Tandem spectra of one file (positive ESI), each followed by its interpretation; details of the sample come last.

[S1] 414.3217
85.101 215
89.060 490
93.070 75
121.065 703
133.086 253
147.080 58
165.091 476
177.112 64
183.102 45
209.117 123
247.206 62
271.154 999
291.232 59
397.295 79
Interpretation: C23H44NO5+; most likely C23H40O5 as [M+NH4]+. No structure assigned. RT = 643 s.
Fragment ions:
  85.101: C6H13+
  93.070: C7H9+
  121.065: C8H9O+
  147.080: C10H11O+
  165.091: C10H13O2+
  183.102: C10H15O3+
  209.117: C12H17O3+
  271.154: C14H23O5+
  397.295: C23H41O5+ (loss of NH3)
Chance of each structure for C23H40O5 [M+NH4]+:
  CCCCCCC(C)(C)c1ccc(OCCOCCOCCOCCO)cc1, p=0.30
  something else, p=0.70

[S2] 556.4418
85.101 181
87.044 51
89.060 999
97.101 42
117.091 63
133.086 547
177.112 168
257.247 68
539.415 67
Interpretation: [M+NH4]+ of C28H58O9; a weak lead is Octaethylene glycol monododecyl ether, CCCCCCCCCCCCOCCOCCOCCOCCOCCOCCOCCOCCO or something close to it. RT = 652 s.
Fragment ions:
  85.101: C6H13+
  87.044: C4H7O2+
  89.060: C4H9O2+
  97.101: C7H13+
  117.091: C6H13O2+
  133.086: C6H13O3+
  177.112: C8H17O4+
  257.247: C16H33O2+
  539.415: C28H59O9+ (loss of NH3)
Chance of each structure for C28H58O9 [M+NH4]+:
  Octaethylene glycol monododecyl ether, CCCCCCCCCCCCOCCOCCOCCOCCOCCOCCOCCOCCO, p=0.58
  something else, p=0.42

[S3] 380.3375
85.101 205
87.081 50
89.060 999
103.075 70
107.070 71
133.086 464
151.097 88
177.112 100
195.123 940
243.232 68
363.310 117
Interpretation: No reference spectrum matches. No formula scored well. Neutral losses: NH3 to 363.310. Fragments with one fitting formula: 151.097 C6H15O4+, 133.086 C6H13O3+, 107.070 C4H11O3+, 103.075 C5H11O2+, 89.060 C4H9O2+, 87.081 C5H11O+, 85.101 C6H13+. Often a marker: 133.086 (polyethylene glycol unit), 89.060 (polyethylene glycol unit); isomers are possible. RT = 651 s

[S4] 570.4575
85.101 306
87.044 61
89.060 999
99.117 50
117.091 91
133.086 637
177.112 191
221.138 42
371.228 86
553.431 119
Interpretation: C29H64NO9+; most likely C29H60O9 as [M+NH4]+. No structure assigned. RT = 653 s.
Fragment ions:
  85.101: C6H13+
  87.044: C4H7O2+
  89.060: C4H9O2+
  99.117: C7H15+
  117.091: C6H13O2+
  133.086: C6H13O3+
  177.112: C8H17O4+
  221.138: C10H21O5+
  371.228: C16H35O9+
  553.431: C29H61O9+ (loss of NH3)
Chance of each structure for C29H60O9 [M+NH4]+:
  CCCCCCCCCCCCCOCCOCCOCCOCCOCCOCCOCCOCCO, p=0.24
  CCCCCCCCCCCCOCCOCCOCCOCCOCCOCCOCCOCCOC, p=0.04
  CC(C)CCCCCCCCCCOCCOCCOCCOCCOCCOCCOCCOCCO, p=0.03
  something else, p=0.69

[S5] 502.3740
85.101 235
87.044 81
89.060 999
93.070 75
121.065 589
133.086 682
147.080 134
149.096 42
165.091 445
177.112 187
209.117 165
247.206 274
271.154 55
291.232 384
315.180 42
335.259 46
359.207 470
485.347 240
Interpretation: [M+NH4]+ of C27H48O7; a weak lead is CCCCCCCCCc1ccc(OCCOCCOCCOCCOCCOCCO)cc1 or something close to it. RT = 642 s.
Fragment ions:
  85.101: C6H13+
  87.044: C4H7O2+
  93.070: C7H9+
  121.065: C8H9O+
  147.080: C10H11O+
  149.096: C10H13O+
  165.091: C10H13O2+
  209.117: C12H17O3+
  247.206: C17H27O+
  271.154: C14H23O5+
  315.180: C16H27O6+
  359.207: C18H31O7+
  485.347: C27H49O7+ (loss of NH3)
Chance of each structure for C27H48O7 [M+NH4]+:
  CCCCCCC(C)(C)c1ccc(OCCOCCOCCOCCOCCOCCO)cc1, p=0.21
  CCCCCCCCCc1ccc(OCCOCCOCCOCCOCCOCCO)cc1, p=0.14
  something else, p=0.65

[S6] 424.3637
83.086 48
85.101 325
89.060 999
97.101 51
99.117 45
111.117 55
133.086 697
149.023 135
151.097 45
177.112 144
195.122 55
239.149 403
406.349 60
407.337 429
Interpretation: Likely Laureth-5, CCCCCCCCCCCCOCCOCCOCCOCCOCCO or a close isomer (C22H46O6, [M+NH4]+). RT = 641 s.
Fragment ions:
  83.086: C6H11+
  85.101: C6H13+
  97.101: C7H13+
  99.117: C7H15+
  111.117: C8H15+
  151.097: C6H15O4+
  195.122: C8H19O5+
  239.149: C10H23O6+
  407.337: C22H47O6+ (loss of NH3)
Chance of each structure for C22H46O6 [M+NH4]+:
  Laureth-5, CCCCCCCCCCCCOCCOCCOCCOCCOCCO, p=0.81
  something else, p=0.19

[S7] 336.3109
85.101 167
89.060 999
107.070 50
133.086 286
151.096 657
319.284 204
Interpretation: Likely Triethylene Glycol Monododecyl Ether, CCCCCCCCCCCCOCCOCCOCCO or a close isomer (C18H38O4, [M+NH4]+). RT = 656 s.
Fragment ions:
  85.101: C6H13+
  107.070: C4H11O3+
  151.096: C6H15O4+
  319.284: C18H39O4+ (loss of NH3)
Chance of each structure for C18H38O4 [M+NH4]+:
  Triethylene Glycol Monododecyl Ether, CCCCCCCCCCCCOCCOCCOCCO, p=0.72
  2-[2-[2-(10-methylundecoxy)ethoxy]ethoxy]ethanol, CC(C)CCCCCCCCCOCCOCCOCCO, p=0.06
  2-[2-[2-(3-methylundecoxy)ethoxy]ethoxy]ethanol, CCCCCCCCC(C)CCOCCOCCOCCO, p=0.05
  2-[2-[2-(9-methylundecoxy)ethoxy]ethoxy]ethanol, CCC(C)CCCCCCCCOCCOCCOCCO, p=0.04
  2-[2-[2-(5-methylundecoxy)ethoxy]ethoxy]ethanol, CCCCCCC(C)CCCCOCCOCCOCCO, p=0.03
  something else, p=0.10

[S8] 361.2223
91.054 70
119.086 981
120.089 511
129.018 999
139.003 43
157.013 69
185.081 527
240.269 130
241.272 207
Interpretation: Tentatively Tributyl citrate, CCCCOC(=O)CC(O)(CC(=O)OCCCC)C(=O)OCCCC (C18H32O7, [M+H]+). Likely class: Carboxylic acids and derivatives. RT = 649 s.
Fragment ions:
  91.054: C7H7+
  119.086: C9H11+
  129.018: C5H5O4+
  157.013: C6H5O5+
  185.081: C9H13O4+
Chance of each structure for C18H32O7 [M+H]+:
  Tributyl citrate, CCCCOC(=O)CC(O)(CC(=O)OCCCC)C(=O)OCCCC, p=0.58
  dibutyl 2-(1-butylperoxyethenyl)-2-hydroxybutanedioate, C=C(OOCCCC)C(O)(CC(=O)OCCCC)C(=O)OCCCC, p=0.12
  tris(2-methylpropyl) 2-hydroxypropane-1,2,3-tricarboxylate, CC(C)COC(=O)CC(O)(CC(=O)OCC(C)C)C(=O)OCC(C)C, p=0.09
  CCCCOC(=O)CC(O)(CC(=O)OCC(C)C)C(=O)OCCCC, p=0.04
  CCCCOC(=O)CC(O)(CC(=O)OCC(C)C)C(=O)OCC(C)C, p=0.04
  something else, p=0.13

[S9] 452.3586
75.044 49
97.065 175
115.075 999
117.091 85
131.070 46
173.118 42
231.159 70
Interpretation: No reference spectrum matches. Candidate ion formulas, none certain: C23H50NO7+ (score 0.66, explains 90%). Top candidate: [M+NH4]+ of C23H46O7. If C23H50NO7+: fragments: 231.159 C12H23O4+, 173.118 C9H17O3+, 131.070 C6H11O3+, 117.091 C6H13O2+, 115.075 C6H11O2+, 97.065 C6H9O+, 75.044 C3H7O2+. RT = 646 s

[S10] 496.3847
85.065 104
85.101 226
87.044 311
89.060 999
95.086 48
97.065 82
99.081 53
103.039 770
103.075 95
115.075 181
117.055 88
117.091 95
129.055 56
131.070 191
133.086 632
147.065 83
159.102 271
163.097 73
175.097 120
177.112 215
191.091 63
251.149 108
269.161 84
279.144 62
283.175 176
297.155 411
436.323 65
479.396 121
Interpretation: C25H54NO8+; most likely C25H50O8 as [M+NH4]+. No structure assigned. RT = 659 s.
Fragment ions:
  85.065: C5H9O+
  85.101: C6H13+
  87.044: C4H7O2+
  89.060: C4H9O2+
  95.086: C7H11+
  97.065: C6H9O+
  99.081: C6H11O+
  103.039: C4H7O3+
  103.075: C5H11O2+
  115.075: C6H11O2+
  117.055: C5H9O3+
  117.091: C6H13O2+
  129.055: C6H9O3+
  131.070: C6H11O3+
  133.086: C6H13O3+
  147.065: C6H11O4+
  159.102: C8H15O3+
  163.097: C7H15O4+
  175.097: C8H15O4+
  177.112: C8H17O4+
  191.091: C8H15O5+
  251.149: C11H23O6+
  283.175: C12H27O7+
  297.155: C12H25O8+

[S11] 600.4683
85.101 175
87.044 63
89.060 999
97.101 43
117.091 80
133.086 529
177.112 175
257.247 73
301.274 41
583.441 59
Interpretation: [M+NH4]+ of C30H62O10; a weak lead is CCCCCCCCCCOCC(C)OCC(C)OCCOCCOCCOCCOCCOCCOCCO or something close to it. RT = 651 s.
Fragment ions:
  85.101: C6H13+
  87.044: C4H7O2+
  89.060: C4H9O2+
  97.101: C7H13+
  117.091: C6H13O2+
  133.086: C6H13O3+
  177.112: C8H17O4+
  257.247: C16H33O2+
  301.274: C18H37O3+
  583.441: C30H63O10+ (loss of NH3)
Chance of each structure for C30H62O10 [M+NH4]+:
  CCCCCCCCCCOCC(C)OCC(C)OCCOCCOCCOCCOCCOCCOCCO, p=0.50
  Polidocanol, CCCCCCCCCCCCOCCOCCOCCOCCOCCOCCOCCOCCOCCO, p=0.03
  something else, p=0.47

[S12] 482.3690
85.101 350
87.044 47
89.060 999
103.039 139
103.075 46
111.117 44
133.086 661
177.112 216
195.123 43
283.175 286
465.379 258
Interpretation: C24H52NO8+; most likely C24H48O8 as [M+NH4]+. No structure assigned. RT = 651 s.
Fragment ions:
  85.101: C6H13+
  87.044: C4H7O2+
  89.060: C4H9O2+
  103.039: C4H7O3+
  103.075: C5H11O2+
  111.117: C8H15+
  133.086: C6H13O3+
  177.112: C8H17O4+
  195.123: C8H19O5+
  283.175: C12H27O7+
Chance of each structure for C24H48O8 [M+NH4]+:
  3,6,9,12,15,18-Hexaoxatriacontanoic acid, CCCCCCCCCCCCOCCOCCOCCOCCOCCOCC(=O)O, p=0.24
  something else, p=0.76

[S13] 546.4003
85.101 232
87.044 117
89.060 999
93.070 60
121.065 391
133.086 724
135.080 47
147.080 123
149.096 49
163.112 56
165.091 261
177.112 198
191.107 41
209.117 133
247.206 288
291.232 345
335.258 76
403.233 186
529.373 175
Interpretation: [M+NH4]+ of C29H52O8; a weak lead is CCCCCCCCCc1ccc(OCCOCCOCCOCCOCCOCCOCCO)cc1 or something close to it. RT = 641 s.
Fragment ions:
  85.101: C6H13+
  87.044: C4H7O2+
  93.070: C7H9+
  121.065: C8H9O+
  135.080: C9H11O+
  147.080: C10H11O+
  149.096: C10H13O+
  163.112: C11H15O+
  165.091: C10H13O2+
  191.107: C12H15O2+
  209.117: C12H17O3+
  247.206: C17H27O+
  291.232: C19H31O2+
  403.233: C20H35O8+
  529.373: C29H53O8+ (loss of NH3)
Chance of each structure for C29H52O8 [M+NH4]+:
  CCCCCCCCCc1ccc(OCCOCCOCCOCCOCCOCCOCCO)cc1, p=0.22
  CCCCCCC(C)(C)c1ccc(OCCOCCOCCOCCOCCOCCOCCO)cc1, p=0.18
  something else, p=0.60

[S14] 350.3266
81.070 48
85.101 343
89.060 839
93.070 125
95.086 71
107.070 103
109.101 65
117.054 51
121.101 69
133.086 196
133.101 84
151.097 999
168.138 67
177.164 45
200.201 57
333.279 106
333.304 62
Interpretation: [M+NH4]+ of C19H40O4; a weak lead is 2-[2-(2-tridecoxyethoxy)ethoxy]ethanol, CCCCCCCCCCCCCOCCOCCOCCO or something close to it. RT = 658 s.
Fragment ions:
  81.070: C6H9+
  85.101: C6H13+
  93.070: C7H9+
  95.086: C7H11+
  107.070: C4H11O3+
  109.101: C8H13+
  117.054: C5H9O3+
  121.101: C9H13+
  133.101: C10H13+
  151.097: C6H15O4+
  168.138: C10H18NO+
  177.164: C13H21+
Chance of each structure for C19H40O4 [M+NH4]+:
  2-[2-(2-tridecoxyethoxy)ethoxy]ethanol, CCCCCCCCCCCCCOCCOCCOCCO, p=0.53
  something else, p=0.47

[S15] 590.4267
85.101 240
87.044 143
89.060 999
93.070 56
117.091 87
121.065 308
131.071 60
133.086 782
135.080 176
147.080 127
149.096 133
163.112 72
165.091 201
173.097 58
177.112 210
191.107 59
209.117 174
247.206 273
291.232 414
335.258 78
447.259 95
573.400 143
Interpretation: [M+NH4]+ of C31H56O9; a weak lead is CCCCCCCCCc1ccc(OCCOCCOCCOCCOCCOCCOCCOCCO)cc1 or something close to it. RT = 642 s.
Fragment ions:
  85.101: C6H13+
  87.044: C4H7O2+
  93.070: C7H9+
  117.091: C6H13O2+
  121.065: C8H9O+
  131.071: C6H11O3+
  135.080: C9H11O+
  147.080: C10H11O+
  149.096: C10H13O+
  163.112: C11H15O+
  165.091: C10H13O2+
  173.097: C12H13O+
  191.107: C12H15O2+
  209.117: C12H17O3+
  247.206: C17H27O+
  291.232: C19H31O2+
  447.259: C22H39O9+
  573.400: C31H57O9+ (loss of NH3)
Chance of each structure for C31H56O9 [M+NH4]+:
  CCCCCCCCCc1ccc(OCCOCCOCCOCCOCCOCCOCCOCCO)cc1, p=0.30
  CCCCCCC(C)(C)c1ccc(OCCOCCOCCOCCOCCOCCOCCOCCO)cc1, p=0.20
  something else, p=0.50

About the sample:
Source given for the study: environmental samples
Acquired on: Q Exactive
Preparation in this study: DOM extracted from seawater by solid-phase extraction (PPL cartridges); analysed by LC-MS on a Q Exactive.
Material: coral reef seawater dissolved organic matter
Setting: coral reef
Method: Q Exactive LC-MS
Extract: solid-phase extraction (PPL)
Data set: DOM - Curacao Coral Reef
Tags: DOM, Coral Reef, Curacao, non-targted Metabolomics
